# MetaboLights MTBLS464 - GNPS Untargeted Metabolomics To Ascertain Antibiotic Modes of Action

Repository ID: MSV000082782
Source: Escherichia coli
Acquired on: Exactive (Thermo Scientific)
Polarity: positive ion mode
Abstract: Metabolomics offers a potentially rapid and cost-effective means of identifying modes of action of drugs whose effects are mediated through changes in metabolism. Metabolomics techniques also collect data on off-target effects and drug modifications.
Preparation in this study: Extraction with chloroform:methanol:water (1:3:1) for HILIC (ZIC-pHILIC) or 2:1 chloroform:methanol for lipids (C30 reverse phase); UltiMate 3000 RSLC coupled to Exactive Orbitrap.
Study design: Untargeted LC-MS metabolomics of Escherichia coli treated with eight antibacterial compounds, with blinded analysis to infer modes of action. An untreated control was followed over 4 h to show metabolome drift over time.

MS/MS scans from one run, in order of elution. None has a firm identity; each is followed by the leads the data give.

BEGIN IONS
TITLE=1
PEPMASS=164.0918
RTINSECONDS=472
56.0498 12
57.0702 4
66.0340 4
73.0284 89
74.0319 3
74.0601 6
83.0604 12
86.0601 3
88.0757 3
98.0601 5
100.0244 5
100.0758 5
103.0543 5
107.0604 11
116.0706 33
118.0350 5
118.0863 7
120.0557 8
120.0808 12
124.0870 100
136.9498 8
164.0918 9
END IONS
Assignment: Likely formula C6H13NO4 ([M+H]+, ion C6H14NO4+). Much of the strong signal is not assigned to this ion.

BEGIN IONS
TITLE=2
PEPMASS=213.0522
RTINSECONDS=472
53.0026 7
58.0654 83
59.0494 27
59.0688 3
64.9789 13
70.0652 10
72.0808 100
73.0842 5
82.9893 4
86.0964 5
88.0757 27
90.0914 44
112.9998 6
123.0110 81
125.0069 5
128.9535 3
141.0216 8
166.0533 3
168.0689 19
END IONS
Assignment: By mass alone: 90.0914 C4H12NO+, 88.0757 C4H10NO+, 72.0808 C4H10N+, 70.0652 C4H8N+, 59.0494 C3H7O+, 58.0654 C3H8N+.

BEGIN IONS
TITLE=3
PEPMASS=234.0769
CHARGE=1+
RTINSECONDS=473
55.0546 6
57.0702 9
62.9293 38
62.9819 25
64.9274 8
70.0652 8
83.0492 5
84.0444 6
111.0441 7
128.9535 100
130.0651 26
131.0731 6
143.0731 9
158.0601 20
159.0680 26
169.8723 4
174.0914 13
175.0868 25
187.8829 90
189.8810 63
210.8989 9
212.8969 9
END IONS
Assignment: The ion is C7H17NNaO4S+. Another ion of the same compound would help confirm this. Much of the strong signal is not assigned to this ion.

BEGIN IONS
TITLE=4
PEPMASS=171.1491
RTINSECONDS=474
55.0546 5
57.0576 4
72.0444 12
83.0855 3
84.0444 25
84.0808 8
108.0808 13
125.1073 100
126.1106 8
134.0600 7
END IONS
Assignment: Best ion formula, uncertain: C9H19N2O+. This spectrum alone may not be enough to confirm it. Confidence 0.70.
Peak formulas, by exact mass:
  55.0546 C4H7+ (C5H12N2O lost)
  72.0444 C3H6NO+ (C6H13N lost)
  84.0444 C4H6NO+ (C5H13N lost)
  84.0808 C5H10N+ (C4H9NO lost)
  108.0808 C7H10N+ (C2H9NO lost)
  125.1073 C7H13N2+ (C2H6O lost)

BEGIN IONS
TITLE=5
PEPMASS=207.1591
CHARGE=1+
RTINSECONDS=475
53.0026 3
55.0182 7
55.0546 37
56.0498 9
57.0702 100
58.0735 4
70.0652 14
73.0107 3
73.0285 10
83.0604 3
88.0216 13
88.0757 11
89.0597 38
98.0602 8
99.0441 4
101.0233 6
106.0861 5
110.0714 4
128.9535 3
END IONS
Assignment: By mass alone: 89.0597 C4H9O2+, 70.0652 C4H8N+, 57.0702 C4H9+, 56.0498 C3H6N+. Commonly read as 89.0597 (polyethylene glycol unit), though other structures fit.

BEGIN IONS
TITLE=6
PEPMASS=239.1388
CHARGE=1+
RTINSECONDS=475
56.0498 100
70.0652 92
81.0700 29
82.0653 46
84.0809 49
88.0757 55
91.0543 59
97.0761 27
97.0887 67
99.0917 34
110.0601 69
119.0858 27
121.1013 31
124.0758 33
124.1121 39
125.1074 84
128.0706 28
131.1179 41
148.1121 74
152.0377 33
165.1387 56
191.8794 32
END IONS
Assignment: Best ion formula, uncertain: C12H19N2O3+. This spectrum alone may not be enough to confirm it. Confidence 0.78.
Peak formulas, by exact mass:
  56.0498 C3H6N+ (C9H13NO3 lost)
  70.0652 C4H8N+ (C8H11NO3 lost)
  81.0700 C6H9+ (C6H10N2O3 lost)
  82.0653 C5H8N+ (C7H11NO3 lost)
  84.0809 C5H10N+ (C7H9NO3 lost)
  88.0757 C4H10NO+ (C8H9NO2 lost)
  91.0543 C7H7+ (C5H12N2O3 lost)
  97.0761 C5H9N2+ (C7H10O3 lost)
  99.0917 C5H11N2+ (C7H8O3 lost)
  110.0601 C6H8NO+ (C6H11NO2 lost)
  119.0858 C9H11+ (C3H8N2O3 lost)
  121.1013 C9H13+ (C3H6N2O3 lost)
  124.0758 C7H10NO+ (C5H9NO2 lost)
  124.1121 C8H14N+ (C4H5NO3 lost)
  125.1074 C7H13N2+ (C5H6O3 lost)
  128.0706 C6H10NO2+ (C6H9NO lost)
  131.1179 C6H15N2O+ (C6H4O2 lost)
  148.1121 C10H14N+ (C2H5NO3 lost)
  165.1387 C10H17N2+ (C2H2O3 lost)

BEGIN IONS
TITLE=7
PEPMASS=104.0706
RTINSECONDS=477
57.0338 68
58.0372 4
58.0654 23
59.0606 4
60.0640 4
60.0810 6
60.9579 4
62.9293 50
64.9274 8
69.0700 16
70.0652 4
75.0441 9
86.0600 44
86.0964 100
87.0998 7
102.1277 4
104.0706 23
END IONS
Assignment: Likely formula C4H9NO2 ([M+H]+, ion C4H10NO2+).

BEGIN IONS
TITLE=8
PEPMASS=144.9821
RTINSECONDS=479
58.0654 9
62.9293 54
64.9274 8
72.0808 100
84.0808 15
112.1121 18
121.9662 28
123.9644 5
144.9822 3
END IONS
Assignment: Unassigned.
